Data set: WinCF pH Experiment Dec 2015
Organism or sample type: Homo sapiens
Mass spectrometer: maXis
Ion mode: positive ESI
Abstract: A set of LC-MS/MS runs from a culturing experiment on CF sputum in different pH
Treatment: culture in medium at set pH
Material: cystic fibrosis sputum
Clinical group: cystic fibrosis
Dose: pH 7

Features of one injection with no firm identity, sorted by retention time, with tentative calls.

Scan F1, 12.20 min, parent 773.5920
+++ >33%	184.0722
++ 8-33%	185.0715 / 494.5612 [C34H72N+] / 634.5862 / 712.5279 / 771.6447 / 773.5899 [C46H82N2O5P+ (precursor)]
+ <8%	120.9656 / 285.0262 / 495.5888
-> A weak lead: SM 41:6;O2, C46H83N2O6P, [M+H-H2O]+. Estimated probability 0.57.

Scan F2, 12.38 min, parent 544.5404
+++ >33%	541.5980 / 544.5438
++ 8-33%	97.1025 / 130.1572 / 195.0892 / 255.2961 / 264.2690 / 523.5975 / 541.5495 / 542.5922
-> Not annotated.

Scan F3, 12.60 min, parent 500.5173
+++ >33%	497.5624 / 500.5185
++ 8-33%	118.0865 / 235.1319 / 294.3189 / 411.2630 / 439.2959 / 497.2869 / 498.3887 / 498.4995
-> By mass alone: 118.0865 C5H12NO2+.

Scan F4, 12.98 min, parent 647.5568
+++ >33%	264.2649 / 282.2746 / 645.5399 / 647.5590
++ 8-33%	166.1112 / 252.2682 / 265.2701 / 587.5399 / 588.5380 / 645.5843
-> Neutral losses: C2H4O2 to 587.5399.

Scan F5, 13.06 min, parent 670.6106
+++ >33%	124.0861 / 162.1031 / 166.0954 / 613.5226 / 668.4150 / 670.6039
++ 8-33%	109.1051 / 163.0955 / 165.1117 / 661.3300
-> Tentative composition C42H81NNaO3+. This ion alone may not settle the call.

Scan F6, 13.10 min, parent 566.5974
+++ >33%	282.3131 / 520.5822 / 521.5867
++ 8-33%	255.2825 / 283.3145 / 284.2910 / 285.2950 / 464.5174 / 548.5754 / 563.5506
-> No annotation.

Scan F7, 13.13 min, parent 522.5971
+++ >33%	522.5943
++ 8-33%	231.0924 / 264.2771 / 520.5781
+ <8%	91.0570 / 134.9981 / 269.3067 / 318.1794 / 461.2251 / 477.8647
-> Tentative composition C36H76N+. This scan alone may not settle the call.
